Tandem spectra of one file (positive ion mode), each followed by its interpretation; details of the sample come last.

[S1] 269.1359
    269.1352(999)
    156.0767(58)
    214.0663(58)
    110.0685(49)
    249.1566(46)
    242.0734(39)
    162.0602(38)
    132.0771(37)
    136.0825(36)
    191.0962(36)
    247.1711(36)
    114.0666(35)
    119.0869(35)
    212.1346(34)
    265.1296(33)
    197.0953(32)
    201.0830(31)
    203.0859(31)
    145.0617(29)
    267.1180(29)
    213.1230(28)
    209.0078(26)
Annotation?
Composition C12H22NaO5+; not identified further. This ion alone may not settle the call. RT 3.3 min.

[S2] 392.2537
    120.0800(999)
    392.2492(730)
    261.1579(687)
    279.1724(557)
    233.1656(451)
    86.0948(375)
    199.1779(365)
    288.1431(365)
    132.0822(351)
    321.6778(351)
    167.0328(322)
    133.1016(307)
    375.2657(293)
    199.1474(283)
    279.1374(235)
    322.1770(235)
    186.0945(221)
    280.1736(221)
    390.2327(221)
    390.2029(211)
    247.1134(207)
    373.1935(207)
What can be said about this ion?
Low-mass fragments fit 133.1016 C10H13+, 86.0948 C5H12N+. Commonly read as 86.0948 (leucine or isoleucine immonium), though other structures fit. No formula scored well. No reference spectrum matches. RT 3.3 min.

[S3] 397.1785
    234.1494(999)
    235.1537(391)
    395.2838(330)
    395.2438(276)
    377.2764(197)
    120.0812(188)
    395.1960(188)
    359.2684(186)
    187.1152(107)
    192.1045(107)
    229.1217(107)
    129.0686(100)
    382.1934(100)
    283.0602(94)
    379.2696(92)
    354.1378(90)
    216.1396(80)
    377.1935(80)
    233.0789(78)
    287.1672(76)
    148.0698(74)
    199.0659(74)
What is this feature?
Best ion formula, uncertain: C19H29N2O5S+. Likely class: Carboxylic acids and derivatives. A better scan would help confirm this. Confidence 0.78. RT 3.3 min.
Annotated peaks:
  354.1378: C17H24NO5S+ (C2H5N lost)
  287.1672: C15H27O3S+
  283.0602: C13H15O5S+
  234.1494: C14H20NO2+
  233.0789: C13H13O4+
  229.1217: C15H17O2+
  192.1045: C8H18NO2S+
  187.1152: C10H19OS+
  129.0686: C10H9+
  120.0812: C8H10N+

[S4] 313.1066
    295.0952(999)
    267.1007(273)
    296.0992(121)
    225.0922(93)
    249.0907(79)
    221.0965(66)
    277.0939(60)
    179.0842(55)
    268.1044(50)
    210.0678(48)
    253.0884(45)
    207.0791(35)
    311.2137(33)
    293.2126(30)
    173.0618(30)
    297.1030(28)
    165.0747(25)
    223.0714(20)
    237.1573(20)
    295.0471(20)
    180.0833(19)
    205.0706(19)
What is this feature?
Ion C18H17O5+, likely [M+H]+ of C18H16O5; structure open. Confidence 0.84. RT 3.3 min.
Annotated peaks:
  295.0952: C18H15O4+ (H2O lost)
  267.1007: C17H15O3+ (CH2O2 lost)
  253.0884: C16H13O3+ (C2H4O2 lost)
  249.0907: C17H13O2+ (CH2O2 + H2O lost)
  225.0922: C15H13O2+ (C3H4O3 lost)
  221.0965: C16H13O+ (C2H4O4 lost)
  179.0842: C14H11+

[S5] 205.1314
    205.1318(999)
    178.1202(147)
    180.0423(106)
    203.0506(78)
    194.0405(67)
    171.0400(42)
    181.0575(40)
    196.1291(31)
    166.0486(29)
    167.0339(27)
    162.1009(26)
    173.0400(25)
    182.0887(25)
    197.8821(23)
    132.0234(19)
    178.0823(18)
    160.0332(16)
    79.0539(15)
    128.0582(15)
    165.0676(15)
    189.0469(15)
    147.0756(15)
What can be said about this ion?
Composition C10H18N2NaO+; not identified further. A better scan would help confirm this. RT 3.3 min.

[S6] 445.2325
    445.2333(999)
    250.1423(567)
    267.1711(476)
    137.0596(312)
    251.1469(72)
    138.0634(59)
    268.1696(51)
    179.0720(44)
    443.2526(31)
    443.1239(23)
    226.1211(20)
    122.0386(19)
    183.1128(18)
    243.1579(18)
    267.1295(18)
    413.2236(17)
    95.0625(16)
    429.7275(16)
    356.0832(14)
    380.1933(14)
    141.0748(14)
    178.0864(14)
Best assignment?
Tentatively JBIR-94, COc1cc(CCC(=O)NCCCCNC(=O)CCc2ccc(O)c(OC)c2)ccc1O (C24H32N2O6, [M+H]+). Likely class: Phenols. Confidence 0.65. RT 3.4 min.
Annotated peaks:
  445.2333: C24H33N2O6+ (precursor)
  268.1696: C18H22NO+
  267.1711: C14H23N2O3+
  250.1423: C14H20NO3+
  137.0596: C8H9O2+
Candidates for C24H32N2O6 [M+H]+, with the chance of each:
  JBIR-94, COc1cc(CCC(=O)NCCCCNC(=O)CCc2ccc(O)c(OC)c2)ccc1O (65%)
  not listed (35%)

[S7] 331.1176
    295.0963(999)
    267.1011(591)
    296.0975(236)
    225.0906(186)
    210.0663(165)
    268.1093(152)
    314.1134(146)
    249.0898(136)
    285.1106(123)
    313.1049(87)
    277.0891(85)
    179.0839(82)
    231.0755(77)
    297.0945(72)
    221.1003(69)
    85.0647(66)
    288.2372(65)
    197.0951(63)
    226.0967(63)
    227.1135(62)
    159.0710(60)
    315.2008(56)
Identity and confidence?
Best ion formula, uncertain: C18H19O6+. A better scan would help confirm this. Confidence 0.75. RT 3.4 min.
Annotated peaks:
  313.1049: C18H17O5+ (H2O lost)
  295.0963: C18H15O4+ (2 H2O lost)
  285.1106: C17H17O4+ (CH2O2 lost)
  267.1011: C17H15O3+ (CH2O2 + H2O lost)
  249.0898: C17H13O2+ (CH6O4 lost)
  225.0906: C15H13O2+
  197.0951: C14H13O+
  179.0839: C14H11+
  85.0647: C5H9O+

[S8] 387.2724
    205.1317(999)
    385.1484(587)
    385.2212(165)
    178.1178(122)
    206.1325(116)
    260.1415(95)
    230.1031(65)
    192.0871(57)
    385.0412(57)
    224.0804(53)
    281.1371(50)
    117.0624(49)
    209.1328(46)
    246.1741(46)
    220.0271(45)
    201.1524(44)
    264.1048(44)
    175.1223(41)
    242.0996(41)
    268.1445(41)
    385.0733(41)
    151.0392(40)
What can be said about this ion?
Composition C20H36N4NaO2+; not identified further. A better scan would help confirm this. Confidence 0.93. RT 3.4 min.
Annotated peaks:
  209.1328: C16H17+
  175.1223: C11H15N2+

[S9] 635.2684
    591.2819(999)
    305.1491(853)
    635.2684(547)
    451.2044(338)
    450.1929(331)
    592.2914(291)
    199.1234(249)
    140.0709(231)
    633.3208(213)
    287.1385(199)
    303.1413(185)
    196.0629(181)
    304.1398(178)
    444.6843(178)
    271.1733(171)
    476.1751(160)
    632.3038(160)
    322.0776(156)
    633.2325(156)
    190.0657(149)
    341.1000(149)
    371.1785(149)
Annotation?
Best ion formula, uncertain: C33H39N4O9+. A better scan would help confirm this. Confidence 0.81. RT 3.4 min.
Annotated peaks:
  635.2684: C33H39N4O9+ (precursor)
  591.2819: C32H39N4O7+ (CO2 lost)
  450.1929: C26H28NO6+
  305.1491: C16H21N2O4+
  304.1398: C13H22NO7+
  287.1385: C16H19N2O3+
  271.1733: C12H23N4O3+
  199.1234: C13H15N2+
  190.0657: C14H8N+
  140.0709: C7H10NO2+

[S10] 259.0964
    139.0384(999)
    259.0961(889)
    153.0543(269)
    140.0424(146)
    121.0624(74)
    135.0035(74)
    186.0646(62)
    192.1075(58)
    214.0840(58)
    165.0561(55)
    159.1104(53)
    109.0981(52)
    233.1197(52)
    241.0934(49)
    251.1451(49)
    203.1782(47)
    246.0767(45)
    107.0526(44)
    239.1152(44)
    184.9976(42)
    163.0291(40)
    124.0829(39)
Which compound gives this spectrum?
Ion C15H15O4+, likely [M+H]+ of C15H14O4; structure open. Confidence 0.78. RT 3.4 min.
Annotated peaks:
  259.0961: C15H15O4+ (precursor)
  165.0561: C9H9O3+ (C6H6O lost)
  153.0543: C8H9O3+
  139.0384: C7H7O3+

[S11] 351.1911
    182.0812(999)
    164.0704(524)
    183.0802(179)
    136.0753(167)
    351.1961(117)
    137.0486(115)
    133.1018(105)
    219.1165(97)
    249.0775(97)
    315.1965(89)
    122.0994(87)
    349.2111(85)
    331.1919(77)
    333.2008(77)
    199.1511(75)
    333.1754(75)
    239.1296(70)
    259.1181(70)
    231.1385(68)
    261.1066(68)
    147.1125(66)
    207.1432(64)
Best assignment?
Ion C18H27N2O5+, likely [M+H]+ of C18H26N2O5; structure open. A better scan would help confirm this. Confidence 0.77. RT 3.5 min.
Annotated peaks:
  249.0775: C13H13O5+
  231.1385: C15H19O2+
  219.1165: C17H15+
  183.0802: C13H11O+
  182.0812: C9H12NO3+
  164.0704: C9H10NO2+
  147.1125: C6H15N2O2+
  136.0753: C8H10NO+
  133.1018: C10H13+

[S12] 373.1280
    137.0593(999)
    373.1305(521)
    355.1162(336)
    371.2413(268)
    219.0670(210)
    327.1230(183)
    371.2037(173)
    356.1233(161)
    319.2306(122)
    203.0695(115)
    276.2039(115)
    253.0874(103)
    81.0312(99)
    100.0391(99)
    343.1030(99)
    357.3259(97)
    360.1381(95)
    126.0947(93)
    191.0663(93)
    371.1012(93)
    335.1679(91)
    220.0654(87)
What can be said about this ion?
Best ion formula, uncertain: C20H21O7+. Confidence 0.84. RT 3.5 min.
Annotated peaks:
  373.1305: C20H21O7+ (precursor)
  355.1162: C20H19O6+ (H2O lost)
  327.1230: C19H19O5+ (CH2O2 lost)
  253.0874: C16H13O3+
  219.0670: C12H11O4+
  203.0695: C12H11O3+
  137.0593: C8H9O2+
Candidates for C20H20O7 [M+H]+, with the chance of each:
  COc1cc(O)cc(C2OC(=O)C3C(c4cc(O)cc(OC)c4)OCC23)c1 (14%)
  COc1cc(CC2C(=O)OCC2c2cc(OC)c3c(c2)OCO3)ccc1O (11%)
  COc1cc(CC2C(=O)OCC2C(=O)c2ccc(O)c(OC)c2)ccc1O (7%)
  not listed (68%)

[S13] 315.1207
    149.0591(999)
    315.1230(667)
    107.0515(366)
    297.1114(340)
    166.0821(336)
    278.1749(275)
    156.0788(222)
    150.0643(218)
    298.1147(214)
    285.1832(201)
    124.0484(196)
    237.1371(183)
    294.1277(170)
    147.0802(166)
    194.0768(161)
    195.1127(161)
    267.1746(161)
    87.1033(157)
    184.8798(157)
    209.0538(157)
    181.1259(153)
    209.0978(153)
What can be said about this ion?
Composition C18H19O5+; not identified further. A better scan would help confirm this. Much of the strong signal is not assigned to this ion. RT 3.5 min.

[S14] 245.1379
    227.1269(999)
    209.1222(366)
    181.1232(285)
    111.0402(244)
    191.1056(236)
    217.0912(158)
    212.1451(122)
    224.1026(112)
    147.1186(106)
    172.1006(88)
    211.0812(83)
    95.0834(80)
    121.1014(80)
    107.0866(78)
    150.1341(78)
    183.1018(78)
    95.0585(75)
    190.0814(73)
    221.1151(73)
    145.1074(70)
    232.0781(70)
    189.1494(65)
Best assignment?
Best ion formula, uncertain: C12H21O5+. Confidence 0.61. RT 3.5 min.
Annotated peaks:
  227.1269: C12H19O4+ (H2O lost)
  191.1056: C12H15O2+ (3 H2O lost)
  189.1494: C10H21O3+ (C2O2 lost)
  183.1018: C10H15O3+ (C2H6O2 lost)
  181.1232: C11H17O2+ (CH2O2 + H2O lost)
  121.1014: C9H13+
  107.0866: C8H11+

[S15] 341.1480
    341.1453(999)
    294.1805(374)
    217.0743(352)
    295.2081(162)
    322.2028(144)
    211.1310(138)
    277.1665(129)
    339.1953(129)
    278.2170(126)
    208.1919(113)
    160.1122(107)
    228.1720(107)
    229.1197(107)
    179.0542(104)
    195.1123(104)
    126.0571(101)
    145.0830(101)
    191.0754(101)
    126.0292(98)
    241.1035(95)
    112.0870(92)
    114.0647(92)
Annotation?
Best ion formula, uncertain: C17H22N2NaO4+. This ion alone may not settle the call. RT 3.5 min.

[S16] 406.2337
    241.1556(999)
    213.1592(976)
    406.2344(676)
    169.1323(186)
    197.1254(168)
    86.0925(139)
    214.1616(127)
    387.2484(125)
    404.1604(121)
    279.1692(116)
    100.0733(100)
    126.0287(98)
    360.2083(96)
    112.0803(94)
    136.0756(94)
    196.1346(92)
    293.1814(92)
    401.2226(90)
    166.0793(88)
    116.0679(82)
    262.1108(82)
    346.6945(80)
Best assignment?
Best ion formula, uncertain: C21H32N3O5+. Confidence 0.63. RT 3.6 min.
Annotated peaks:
  406.2344: C21H32N3O5+ (precursor)
  279.1692: C15H23N2O3+
  241.1556: C12H21N2O3+
  213.1592: C11H21N2O2+
  196.1346: C11H18NO2+
  169.1323: C9H17N2O+
  136.0756: C8H10NO+
  126.0287: C4H4N3O2+

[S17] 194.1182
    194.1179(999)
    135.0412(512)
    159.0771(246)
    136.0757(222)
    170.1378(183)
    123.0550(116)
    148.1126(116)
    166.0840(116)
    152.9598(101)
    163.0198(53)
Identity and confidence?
Ion C11H16NO2+, likely [M+H]+ of C11H15NO2; structure open. RT 3.6 min.

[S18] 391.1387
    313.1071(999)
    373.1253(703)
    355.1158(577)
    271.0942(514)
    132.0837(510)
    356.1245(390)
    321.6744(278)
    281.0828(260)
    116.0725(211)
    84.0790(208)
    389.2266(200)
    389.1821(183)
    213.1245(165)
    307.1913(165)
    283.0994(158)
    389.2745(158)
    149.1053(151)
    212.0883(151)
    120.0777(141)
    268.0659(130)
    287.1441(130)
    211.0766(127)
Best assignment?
Losses from the precursor: H2O to 373.1253, 2 H2O to 355.1158, C6H12O6 to 211.0766. Low-mass fragments fit 84.0790 C5H10N+. Commonly read as 84.0790 (lysine or pipecolate immonium), though other structures fit. Tentative formulas, best first: C21H19N4O4+ (score 0.11, explains 65%). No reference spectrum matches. RT 3.6 min.

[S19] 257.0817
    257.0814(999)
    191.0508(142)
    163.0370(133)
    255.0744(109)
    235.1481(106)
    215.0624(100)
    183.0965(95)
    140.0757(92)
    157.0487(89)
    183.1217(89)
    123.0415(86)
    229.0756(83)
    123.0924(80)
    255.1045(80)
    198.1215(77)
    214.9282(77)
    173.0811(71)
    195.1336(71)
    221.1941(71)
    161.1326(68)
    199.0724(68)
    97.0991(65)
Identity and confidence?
Best ion formula, uncertain: C15H13O4+. A better scan would help confirm this. RT 3.6 min.

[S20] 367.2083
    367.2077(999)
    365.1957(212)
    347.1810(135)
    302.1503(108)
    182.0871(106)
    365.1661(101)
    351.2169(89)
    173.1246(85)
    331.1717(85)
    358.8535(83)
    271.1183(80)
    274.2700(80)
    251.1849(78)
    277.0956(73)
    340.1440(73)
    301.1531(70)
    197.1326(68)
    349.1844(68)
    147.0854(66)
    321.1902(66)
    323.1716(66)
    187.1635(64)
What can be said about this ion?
No formula scored well. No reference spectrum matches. RT 3.6 min.

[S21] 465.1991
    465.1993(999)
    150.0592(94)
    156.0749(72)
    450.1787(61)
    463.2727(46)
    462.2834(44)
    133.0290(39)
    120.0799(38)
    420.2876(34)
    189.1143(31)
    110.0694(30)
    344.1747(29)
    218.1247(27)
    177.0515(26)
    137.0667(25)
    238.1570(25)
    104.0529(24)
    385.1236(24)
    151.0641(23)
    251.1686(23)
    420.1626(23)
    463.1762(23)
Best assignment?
Best ion formula, uncertain: C24H30N2NaO6+. This ion alone may not settle the call. Confidence 0.72. RT 3.6 min.
Annotated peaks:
  465.1993: C24H30N2NaO6+ (precursor)
  137.0667: C5H10N2NaO+
  133.0290: C8H5O2+

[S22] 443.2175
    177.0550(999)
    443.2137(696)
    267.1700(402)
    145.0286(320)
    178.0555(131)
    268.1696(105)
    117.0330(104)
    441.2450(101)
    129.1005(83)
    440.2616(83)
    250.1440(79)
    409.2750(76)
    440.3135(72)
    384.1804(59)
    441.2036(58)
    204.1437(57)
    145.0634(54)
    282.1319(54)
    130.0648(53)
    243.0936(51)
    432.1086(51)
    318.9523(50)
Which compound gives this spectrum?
Best ion formula, uncertain: C24H31N2O6+. Confidence 0.51. RT 3.6 min.
Annotated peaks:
  443.2137: C24H31N2O6+ (precursor)
  384.1804: C22H26NO5+ (C2H5NO lost)
  282.1319: C14H20NO5+
  268.1696: C18H22NO+
  267.1700: C14H23N2O3+
  250.1440: C14H20NO3+
  243.0936: C17H11N2+
  177.0550: C10H9O3+
  145.0634: C10H9O+
  145.0286: C9H5O2+
  130.0648: C9H8N+
  129.1005: C6H13N2O+
  117.0330: C8H5O+

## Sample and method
Organism or sample type: Mus musculus
MS platform: maXis
Study design: Mouse liver samples from models of steatohepatitis progressing to hepatocellular carcinoma (MUP-uPA diet model and STAM model) with different immune-deficient genotypes. Metabolomics compares genotypes against wild type.
Preparation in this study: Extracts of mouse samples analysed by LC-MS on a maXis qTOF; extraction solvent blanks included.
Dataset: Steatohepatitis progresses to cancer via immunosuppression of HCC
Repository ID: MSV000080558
